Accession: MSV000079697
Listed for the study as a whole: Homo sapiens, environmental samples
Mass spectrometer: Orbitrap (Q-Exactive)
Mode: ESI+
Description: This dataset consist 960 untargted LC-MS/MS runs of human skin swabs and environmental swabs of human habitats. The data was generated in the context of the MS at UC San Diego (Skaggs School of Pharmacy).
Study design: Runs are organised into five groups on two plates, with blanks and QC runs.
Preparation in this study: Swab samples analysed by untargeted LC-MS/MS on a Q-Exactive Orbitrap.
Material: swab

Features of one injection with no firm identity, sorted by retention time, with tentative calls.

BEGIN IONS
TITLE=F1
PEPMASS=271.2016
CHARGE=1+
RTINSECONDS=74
76.051 182
87.045 173
100.114 175
113.071 375 C5H9N2O+
114.092 480 C6H12NO+
116.071 329 C5H10NO2+
117.139 182 C6H17N2+
130.098 832
156.079 177
200.165 644 C11H22NO2+ (C3H5NO lost)
201.171 149
214.144 569 C11H20NO3+ (C3H7N lost)
255.175 286
271.201 999 C14H27N2O3+ precursor
END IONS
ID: Ion formula probably C14H27N2O3+. This spectrum alone may not be enough to confirm it. Confidence 0.73.
Possible structures for C14H26N2O3 [M+H]+ (probability): NCCCCCCCCC(=O)N1CCCC1C(=O)O (in silico) 0.11; none of these 0.89

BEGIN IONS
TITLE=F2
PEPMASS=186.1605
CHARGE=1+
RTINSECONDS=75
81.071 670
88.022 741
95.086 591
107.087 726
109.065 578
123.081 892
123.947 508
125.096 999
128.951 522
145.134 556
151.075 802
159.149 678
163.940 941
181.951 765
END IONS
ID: Neutral losses: HCN to 159.149. Low-mass fragments fit 145.134 C7H17N2O+, 125.096 C8H13O+, 95.086 C7H11+, 81.071 C6H9+.

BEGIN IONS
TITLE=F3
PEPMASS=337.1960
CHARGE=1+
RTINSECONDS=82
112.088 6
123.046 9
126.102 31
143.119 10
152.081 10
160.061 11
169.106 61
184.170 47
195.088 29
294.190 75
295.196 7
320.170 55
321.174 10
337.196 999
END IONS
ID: Neutral losses: NH3 to 320.170, HNCO to 294.190.

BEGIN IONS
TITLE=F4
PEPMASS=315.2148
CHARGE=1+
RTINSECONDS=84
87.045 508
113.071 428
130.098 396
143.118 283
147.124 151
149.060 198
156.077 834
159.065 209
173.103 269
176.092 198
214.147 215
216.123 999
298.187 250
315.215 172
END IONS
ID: Low-mass fragments fit 173.103 C6H13N4O2+, 156.077 C6H10N3O2+, 147.124 C5H15N4O+, 130.098 C5H12N3O+, 113.071 C5H9N2O+, 87.045 C4H7O2+. Candidate ion formulas, none certain: C13H27N6O3+, score 0.40.

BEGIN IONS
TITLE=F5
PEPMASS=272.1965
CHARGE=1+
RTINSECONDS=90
76.040 142 C2H6NO2+
81.071 79 C6H9+
95.087 65
99.046 61
123.044 95 C7H7O2+
130.099 97
137.133 208 C10H17+
143.120 53
180.139 201 C11H18NO+ (C2H8N2O2 lost)
197.165 98 C11H21N2O+ (C2H5NO2 lost)
229.169 59
255.170 999 C13H23N2O3+ (NH3 lost)
256.173 153
272.197 609 C13H26N3O3+ precursor
END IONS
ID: The ion is C13H26N3O3+. This scan alone may not settle the call. Confidence 0.93.

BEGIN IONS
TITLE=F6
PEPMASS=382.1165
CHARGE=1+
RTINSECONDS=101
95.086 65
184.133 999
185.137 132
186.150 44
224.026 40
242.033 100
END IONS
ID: Low-mass fragments fit 95.086 C7H11+. Candidate ion formulas, none certain: C14H24NO9S+, score 0.41.

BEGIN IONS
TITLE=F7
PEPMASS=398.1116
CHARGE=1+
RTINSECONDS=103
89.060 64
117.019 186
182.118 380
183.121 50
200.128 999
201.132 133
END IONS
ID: Candidate ion formulas, none certain: C14H24NO10S+, score 0.89. Under C14H24NO10S+: main product ions: 200.128 C10H18NO3+, 182.118 C10H16NO2+, 117.019 C4H5O4+, 89.060 C4H9O2+.

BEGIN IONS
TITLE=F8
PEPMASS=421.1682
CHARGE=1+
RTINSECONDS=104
123.044 107 C7H7O2+
137.060 42 C8H9O2+
139.039 193 C7H7O3+
165.057 49
200.128 41
291.086 63
323.130 42
349.183 637 C14H30NaO8+ (C2O3 lost)
350.186 123
377.178 999 C15H30NaO9+ (CO2 lost)
378.181 214
END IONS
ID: C16H30NaO11+; most likely C16H30O11 as [M+Na]+. No structure assigned. Confidence 0.86.

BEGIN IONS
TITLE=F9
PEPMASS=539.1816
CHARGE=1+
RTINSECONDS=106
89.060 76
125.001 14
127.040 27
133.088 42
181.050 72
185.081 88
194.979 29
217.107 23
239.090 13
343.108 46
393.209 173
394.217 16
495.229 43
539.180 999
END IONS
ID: Low-mass fragments fit 89.060 C4H9O2+. Often a marker: 89.060 (polyethylene glycol unit); isomers are possible.

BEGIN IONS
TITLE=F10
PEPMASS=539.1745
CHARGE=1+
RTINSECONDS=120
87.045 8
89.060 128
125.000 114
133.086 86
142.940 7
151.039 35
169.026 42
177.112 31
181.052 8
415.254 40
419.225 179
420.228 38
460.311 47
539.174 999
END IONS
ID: Low-mass fragments fit 89.060 C4H9O2+. Often a marker: 89.060 (polyethylene glycol unit); isomers are possible.

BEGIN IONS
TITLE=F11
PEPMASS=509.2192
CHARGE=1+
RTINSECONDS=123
89.061 42
151.039 151 C8H7O3+
211.076 112 C14H11O2+
267.143 46
295.132 117
421.249 55
437.235 604 C18H38NaO10+ (C2O3 lost)
438.239 145
465.230 999 C19H38NaO11+ (CO2 lost)
466.234 289
509.220 147 C20H38NaO13+ precursor
END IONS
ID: Ion formula probably C20H38NaO13+. Confidence 0.61.
Possible structures for C20H38O13 [M+Na]+ (probability): O=C(O)C(=O)OCCOCCOCCOCCOCCOCCOCCOCCOCCO (in silico) 0.19; none of these 0.81

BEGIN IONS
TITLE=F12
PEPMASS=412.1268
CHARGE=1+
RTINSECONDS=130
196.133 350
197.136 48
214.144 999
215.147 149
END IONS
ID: Candidate ion formulas, none certain: C15H26NO10S+, score 0.42.

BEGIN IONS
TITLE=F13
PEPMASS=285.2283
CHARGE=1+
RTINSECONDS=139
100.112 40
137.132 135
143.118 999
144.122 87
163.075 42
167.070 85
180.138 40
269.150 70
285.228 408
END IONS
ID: The ion at 143.118 would be the monomer if this is a proton-bound dimer. Low-mass fragments fit 137.132 C10H17+. Candidate ion formulas, none certain: C14H29N4O2+, score 0.13.

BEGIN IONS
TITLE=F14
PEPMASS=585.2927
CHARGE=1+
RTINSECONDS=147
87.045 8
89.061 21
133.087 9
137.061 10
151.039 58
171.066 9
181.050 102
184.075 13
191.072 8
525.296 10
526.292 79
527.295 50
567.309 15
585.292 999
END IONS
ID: No annotation.

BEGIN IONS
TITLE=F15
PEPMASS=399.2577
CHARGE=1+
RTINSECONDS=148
87.045 648 C4H7O2+
89.060 999 C4H9O2+
101.060 72 C5H9O2+
103.039 190 C4H7O3+
103.076 129 C5H11O2+
117.055 78 C5H9O3+
131.070 165 C6H11O3+
133.086 600
145.134 100
147.103 80
175.097 101 C8H15O4+
177.112 103 C8H17O4+
266.151 79
267.153 67
END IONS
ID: C18H39O9+; most likely C18H38O9 as [M+H]+. No structure assigned. Confidence 0.87.

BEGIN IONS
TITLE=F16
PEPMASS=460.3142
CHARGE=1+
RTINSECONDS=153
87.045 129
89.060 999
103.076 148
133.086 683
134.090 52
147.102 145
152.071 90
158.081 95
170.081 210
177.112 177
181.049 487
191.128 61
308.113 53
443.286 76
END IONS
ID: Low-mass fragments fit 103.076 C5H11O2+, 89.060 C4H9O2+, 87.045 C4H7O2+. Often a marker: 89.060 (polyethylene glycol unit); isomers are possible.

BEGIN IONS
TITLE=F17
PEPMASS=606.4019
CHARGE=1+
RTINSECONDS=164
87.045 303 C4H7O2+
89.060 999 C4H9O2+
90.064 65
103.039 201 C4H7O3+
103.076 737 C5H11O2+
104.080 82
117.093 47
131.071 68 C6H11O3+
133.086 646
134.089 72
147.102 238 C7H15O3+
177.112 129 C8H17O4+
181.049 226 C9H9O4+
END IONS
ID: C27H60NO13+; most likely C27H56O13 as [M+NH4]+. No structure assigned. Confidence 0.71.
Possible structures for C27H56O13 [M+NH4]+ (probability): CCOCCOCCOCCOCCOCCOCCOCCOCCOCCOCCOCCOCCOC 0.40; CCCOCCOCCOCCOCCOCCOCCOCCOCCOCCOCCOCCOCCO 0.06; none of these 0.54

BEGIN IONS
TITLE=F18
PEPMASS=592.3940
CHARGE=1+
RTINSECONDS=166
87.045 171 C4H7O2+
89.060 999 C4H9O2+
90.064 43
103.039 81 C4H7O3+
103.076 141 C5H11O2+
131.070 51 C6H11O3+
133.086 681
134.089 54
147.102 96 C7H15O3+
177.112 199 C8H17O4+
191.128 44 C9H19O4+
END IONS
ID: [M+NH4]+ of C26H54O13; a weak lead is OCCOCCOCCOCCOCCOCCCCOCCOCCOCCOCCOCCOCCO or something close to it. Likely class: Organooxygen compounds. Confidence 0.51.

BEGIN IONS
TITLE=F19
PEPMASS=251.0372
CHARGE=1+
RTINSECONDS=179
99.044 67 C5H7O2+
105.034 103 C7H5O+
109.029 203 C6H5O2+
109.065 40
111.044 208 C6H7O2+
121.040 236
156.995 999 C6H5O3S+ (C6H6O lost)
157.999 82
230.069 50
251.037 709 C12H11O4S+ precursor
END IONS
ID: Likely Bisphenol S, O=S(=O)(c1ccc(O)cc1)c1ccc(O)cc1 or a close isomer (C12H10O4S, [M+H]+). Likely class: Benzene and substituted derivatives. Confidence 0.79.
Possible structures for C12H10O4S [M+H]+ (probability): Bisphenol S, O=S(=O)(c1ccc(O)cc1)c1ccc(O)cc1 0.50; none of these 0.50

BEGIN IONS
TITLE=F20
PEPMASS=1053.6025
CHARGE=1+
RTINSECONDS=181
89.061 8 C4H9O2+
133.087 6
161.062 6
181.051 11 C9H9O4+
379.029 6 C16H11O11+
450.956 6
452.324 7
1033.489 7
1053.602 999 C48H93O24+ precursor
END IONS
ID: [2M+H]+ of C24H46O12; best candidate, uncertain: O=C(CCCCCCC(=O)OCCOCCOCCOCCO)OCCOCCOCCOCCO. Another ion of the same compound would help confirm this. Confidence 0.54.

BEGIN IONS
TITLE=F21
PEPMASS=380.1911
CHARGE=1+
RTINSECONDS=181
111.044 77 C6H7O2+
155.070 217 C8H11O3+
173.081 999 C8H13O4+ (*CCOC(=O)CCCCC(=O)O)
174.084 101
217.107 335 C10H17O5+ (*CCOCCOC(=O)CCCCC(=O)O)
218.110 41
345.154 238 C16H25O8+ (H2O + NH3 lost)
346.157 56
END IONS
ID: [M+NH4]+ of C16H26O9, probably O=C(O)CCCCC(=O)OCCOCCOC(=O)CCCCC(=O)O. Likely class: Carboxylic acids and derivatives. Confidence 0.78.
Possible structures for C16H26O9 [M+NH4]+ (probability): O=C(O)CCCCC(=O)OCCOCCOC(=O)CCCCC(=O)O 0.78; none of these 0.22

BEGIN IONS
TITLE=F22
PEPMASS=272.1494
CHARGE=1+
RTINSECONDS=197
81.070 196 C6H9+
83.086 999 C6H11+
93.070 168 C7H9+
95.086 179 C7H11+
97.065 188 C6H9O+
101.060 174 C5H9O2+
101.098 174
107.086 164 C8H11+
111.044 368 C6H7O2+
128.071 541 C6H10NO2+
129.055 177 C6H9O3+
135.117 594 C10H15+
153.127 460 C10H17O+
217.143 588 C11H21O4+ (C2HNO lost)
END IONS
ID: Ion formula probably C13H22NO5+. Confidence 0.82.

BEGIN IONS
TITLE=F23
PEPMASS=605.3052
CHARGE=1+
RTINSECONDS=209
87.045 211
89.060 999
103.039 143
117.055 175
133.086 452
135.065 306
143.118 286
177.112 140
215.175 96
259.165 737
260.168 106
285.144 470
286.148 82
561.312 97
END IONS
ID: Low-mass fragments fit 117.055 C5H9O3+, 103.039 C4H7O3+, 89.060 C4H9O2+, 87.045 C4H7O2+. Often a marker: 89.060 (polyethylene glycol unit); isomers are possible.

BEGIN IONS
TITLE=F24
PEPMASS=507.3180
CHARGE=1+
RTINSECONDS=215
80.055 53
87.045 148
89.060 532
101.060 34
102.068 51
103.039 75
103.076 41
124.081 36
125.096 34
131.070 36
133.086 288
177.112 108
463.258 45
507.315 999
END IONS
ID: Low-mass fragments fit 131.070 C6H11O3+, 103.076 C5H11O2+, 103.039 C4H7O3+, 101.060 C5H9O2+, 89.060 C4H9O2+, 87.045 C4H7O2+. Often a marker: 89.060 (polyethylene glycol unit); isomers are possible. Candidate ion formulas, none certain: C26H43N4O6+, score 0.11.

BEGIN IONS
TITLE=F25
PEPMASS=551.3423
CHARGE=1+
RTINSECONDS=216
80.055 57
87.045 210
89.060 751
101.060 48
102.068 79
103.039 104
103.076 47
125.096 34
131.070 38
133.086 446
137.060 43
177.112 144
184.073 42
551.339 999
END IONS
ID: Candidate ion formulas, none certain: C27H51O11+, score 0.72. Top candidate: [M+H]+ of C27H50O11. Under C27H51O11+: fragments: 177.112 C8H17O4+, 137.060 C8H9O2+, 131.070 C6H11O3+, 125.096 C8H13O+, 103.076 C5H11O2+, 103.039 C4H7O3+, 101.060 C5H9O2+, 89.060 C4H9O2+, 87.045 C4H7O2+.

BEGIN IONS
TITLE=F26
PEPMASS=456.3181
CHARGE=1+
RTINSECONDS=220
87.045 46 C4H7O2+
89.060 122 C4H9O2+
103.076 144 C5H11O2+
117.091 181 C6H13O2+
131.070 999 C6H11O3+
132.074 71
133.086 85
175.133 66 C9H19O3+
189.112 55 C9H17O4+
END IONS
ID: C21H46NO9+; most likely C21H42O9 as [M+NH4]+. No structure assigned. This scan alone may not settle the call. Confidence 0.78.
Possible structures for C21H42O9 [M+NH4]+ (probability): CC(O)COC(C)COC(C)COC(C)COC(C)COC(C)COC(C)C(=O)O (in silico) 0.13; CC(O)COC(C)COC(C)COC(C)COC(C)COC(C)COCCC(=O)O 0.06; none of these 0.81

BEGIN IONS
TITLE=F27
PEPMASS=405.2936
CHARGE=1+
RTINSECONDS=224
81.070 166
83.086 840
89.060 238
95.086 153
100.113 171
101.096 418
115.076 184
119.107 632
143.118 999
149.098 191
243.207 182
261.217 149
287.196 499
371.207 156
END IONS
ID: Low-mass fragments fit 119.107 C6H15O2+, 115.076 C6H11O2+, 101.096 C6H13O+, 100.113 C6H14N+, 95.086 C7H11+, 89.060 C4H9O2+, 83.086 C6H11+, 81.070 C6H9+. Often a marker: 89.060 (polyethylene glycol unit); isomers are possible.

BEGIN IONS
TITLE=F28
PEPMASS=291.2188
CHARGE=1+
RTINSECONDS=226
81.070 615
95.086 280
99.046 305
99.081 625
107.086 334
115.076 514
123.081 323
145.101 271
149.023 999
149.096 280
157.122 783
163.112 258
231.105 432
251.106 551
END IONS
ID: Low-mass fragments fit 115.076 C6H11O2+, 99.081 C6H11O+, 81.070 C6H9+.

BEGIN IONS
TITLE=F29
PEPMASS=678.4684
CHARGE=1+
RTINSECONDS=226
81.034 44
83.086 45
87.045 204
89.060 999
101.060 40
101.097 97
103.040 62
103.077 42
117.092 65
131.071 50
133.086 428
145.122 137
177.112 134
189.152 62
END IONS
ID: Low-mass fragments fit 131.071 C6H11O3+, 117.092 C6H13O2+, 103.040 C4H7O3+, 101.097 C6H13O+, 89.060 C4H9O2+, 87.045 C4H7O2+. Often a marker: 89.060 (polyethylene glycol unit); isomers are possible.
